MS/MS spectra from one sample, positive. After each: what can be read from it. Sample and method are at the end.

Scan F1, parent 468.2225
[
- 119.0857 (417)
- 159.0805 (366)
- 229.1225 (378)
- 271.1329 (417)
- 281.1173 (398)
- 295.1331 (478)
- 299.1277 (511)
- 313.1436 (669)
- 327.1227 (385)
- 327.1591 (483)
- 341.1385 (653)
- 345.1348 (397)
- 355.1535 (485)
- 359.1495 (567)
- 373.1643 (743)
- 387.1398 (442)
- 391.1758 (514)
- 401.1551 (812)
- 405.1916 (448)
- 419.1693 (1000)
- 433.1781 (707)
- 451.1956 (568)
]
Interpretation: C23H34NO9+; most likely C23H30O9 as [M+NH4]+. No structure assigned. tR 8.1 min.
Annotated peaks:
405.1916 = C22H29O7+ (loss of CH5NO2)
391.1758 = C21H27O7+ (loss of C2H7NO2)
359.1495 = C20H23O6+
341.1385 = C20H21O5+
327.1591 = C20H23O4+
271.1329 = C17H19O3+
229.1225 = C15H17O2+
159.0805 = C11H11O+
119.0857 = C9H11+

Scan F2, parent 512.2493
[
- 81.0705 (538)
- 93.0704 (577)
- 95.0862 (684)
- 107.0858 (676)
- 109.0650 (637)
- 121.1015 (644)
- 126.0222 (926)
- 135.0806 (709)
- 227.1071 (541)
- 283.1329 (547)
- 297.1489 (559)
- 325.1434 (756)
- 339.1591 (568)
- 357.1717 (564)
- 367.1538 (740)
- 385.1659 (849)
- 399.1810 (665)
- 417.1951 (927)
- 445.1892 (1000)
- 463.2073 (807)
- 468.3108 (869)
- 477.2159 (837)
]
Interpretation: Ion formula probably C25H38NO10+. tR 8.1 min.
Annotated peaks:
399.1810 = C23H27O6+
385.1659 = C22H25O6+
367.1538 = C22H23O5+
227.1071 = C15H15O2+
135.0806 = C9H11O+
121.1015 = C9H13+
109.0650 = C7H9O+
107.0858 = C8H11+
95.0862 = C7H11+
93.0704 = C7H9+
81.0705 = C6H9+

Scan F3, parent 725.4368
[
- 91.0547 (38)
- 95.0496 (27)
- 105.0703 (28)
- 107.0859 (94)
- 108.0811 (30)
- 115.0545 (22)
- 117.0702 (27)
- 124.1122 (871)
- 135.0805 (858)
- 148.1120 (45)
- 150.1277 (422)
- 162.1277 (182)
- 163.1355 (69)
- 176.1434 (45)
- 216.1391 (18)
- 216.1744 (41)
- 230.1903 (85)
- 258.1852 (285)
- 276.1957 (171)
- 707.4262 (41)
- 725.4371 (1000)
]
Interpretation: Candidate ion formulas, none certain: C41H61N2O9+ (94% of fragment height). Top candidate: [M+H]+ of C41H60N2O9. If C41H61N2O9+: peaks explained: 276.1957 C17H26NO2+, 258.1852 C17H24NO+, 230.1903 C16H24N+, 216.1744 C15H22N+, 176.1434 C12H18N+, 162.1277 C11H16N+, 150.1277 C10H16N+, 148.1120 C10H14N+, 135.0805 C9H11O+, 124.1122 C8H14N+, 107.0859 C8H11+, 91.0547 C7H7+. tR 8.2 min.

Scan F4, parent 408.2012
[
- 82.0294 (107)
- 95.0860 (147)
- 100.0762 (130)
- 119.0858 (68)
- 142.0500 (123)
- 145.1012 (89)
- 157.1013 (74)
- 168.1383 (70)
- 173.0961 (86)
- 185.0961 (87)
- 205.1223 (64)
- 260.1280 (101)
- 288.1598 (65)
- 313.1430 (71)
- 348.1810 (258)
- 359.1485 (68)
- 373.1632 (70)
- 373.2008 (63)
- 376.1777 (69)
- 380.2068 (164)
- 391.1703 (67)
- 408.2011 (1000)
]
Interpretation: Ion formula probably C21H30NO7+. tR 8.2 min.
Annotated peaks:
408.2011 = C21H30NO7+ (precursor)
380.2068 = C20H30NO6+ (loss of CO)
376.1777 = C20H26NO6+ (loss of CH4O)
348.1810 = C19H26NO5+ (loss of C2H4O2)
288.1598 = C17H22NO3+
260.1280 = C15H18NO3+
205.1223 = C13H17O2+
185.0961 = C13H13O+
173.0961 = C12H13O+
168.1383 = C10H18NO+
157.1013 = C12H13+
142.0500 = C6H8NO3+
119.0858 = C9H11+
100.0762 = C5H10NO+
95.0860 = C7H11+
82.0294 = C4H4NO+

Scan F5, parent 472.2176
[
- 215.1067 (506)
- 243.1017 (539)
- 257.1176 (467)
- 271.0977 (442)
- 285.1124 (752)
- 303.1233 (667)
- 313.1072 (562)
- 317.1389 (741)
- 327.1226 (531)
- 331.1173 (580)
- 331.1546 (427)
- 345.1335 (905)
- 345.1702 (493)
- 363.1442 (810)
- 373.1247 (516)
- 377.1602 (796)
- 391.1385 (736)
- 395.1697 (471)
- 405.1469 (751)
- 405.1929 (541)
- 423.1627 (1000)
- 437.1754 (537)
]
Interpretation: C22H34NO10+; most likely C22H30O10 as [M+NH4]+. No structure assigned. tR 8.2 min.
Annotated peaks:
377.1602 = C20H25O7+ (loss of C2H9NO3)
363.1442 = C19H23O7+
345.1702 = C20H25O5+
345.1335 = C19H21O6+
331.1546 = C19H23O5+
327.1226 = C19H19O5+
257.1176 = C16H17O3+
243.1017 = C15H15O3+
215.1067 = C14H15O2+

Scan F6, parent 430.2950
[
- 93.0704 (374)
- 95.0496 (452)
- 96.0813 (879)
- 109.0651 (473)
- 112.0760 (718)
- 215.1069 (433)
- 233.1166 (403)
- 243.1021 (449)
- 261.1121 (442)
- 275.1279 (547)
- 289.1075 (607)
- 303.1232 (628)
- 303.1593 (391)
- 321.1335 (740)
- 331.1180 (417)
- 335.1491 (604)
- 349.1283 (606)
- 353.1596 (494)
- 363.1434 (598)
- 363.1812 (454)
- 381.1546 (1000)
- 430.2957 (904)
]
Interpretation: Ion formula C26H40NO4+; adduct and structure open. This scan alone may not settle the call. tR 8.2 min.
Annotated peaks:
430.2957 = C26H40NO4+ (precursor)
303.1593 = C18H23O4+
275.1279 = C16H19O4+
261.1121 = C15H17O4+
243.1021 = C15H15O3+
215.1069 = C14H15O2+
112.0760 = C6H10NO+
109.0651 = C7H9O+
96.0813 = C6H10N+
95.0496 = C6H7O+
93.0704 = C7H9+

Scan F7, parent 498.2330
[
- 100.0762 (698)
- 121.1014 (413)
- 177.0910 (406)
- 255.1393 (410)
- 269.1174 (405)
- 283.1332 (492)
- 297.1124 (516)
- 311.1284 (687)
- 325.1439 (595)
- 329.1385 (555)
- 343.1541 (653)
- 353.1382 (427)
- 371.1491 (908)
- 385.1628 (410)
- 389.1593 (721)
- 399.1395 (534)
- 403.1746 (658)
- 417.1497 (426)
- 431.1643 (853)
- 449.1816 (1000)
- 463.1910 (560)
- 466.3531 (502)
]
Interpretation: Ion formula probably C24H36NO10+. tR 8.2 min.
Annotated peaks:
449.1816 = C23H29O9+ (loss of CH7NO)
389.1593 = C21H25O7+
371.1491 = C21H23O6+
269.1174 = C17H17O3+
255.1393 = C17H19O2+
177.0910 = C11H13O2+
121.1014 = C9H13+

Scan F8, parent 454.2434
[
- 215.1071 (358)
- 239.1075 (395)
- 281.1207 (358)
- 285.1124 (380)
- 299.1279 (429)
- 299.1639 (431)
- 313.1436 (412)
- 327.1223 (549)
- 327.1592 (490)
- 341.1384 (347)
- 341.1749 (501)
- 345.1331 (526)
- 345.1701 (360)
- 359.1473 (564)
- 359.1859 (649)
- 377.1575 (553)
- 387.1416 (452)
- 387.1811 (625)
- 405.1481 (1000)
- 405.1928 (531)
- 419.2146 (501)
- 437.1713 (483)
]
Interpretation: C23H36NO8+; most likely C23H32O8 as [M+NH4]+. No structure assigned. tR 8.2 min.

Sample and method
Source given for the study: environmental samples
MS platform: Q Exactive
Preparation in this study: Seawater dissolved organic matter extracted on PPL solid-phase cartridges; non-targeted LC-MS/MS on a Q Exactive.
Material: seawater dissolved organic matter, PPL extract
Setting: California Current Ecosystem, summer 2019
Extract: PPL solid-phase extraction
Data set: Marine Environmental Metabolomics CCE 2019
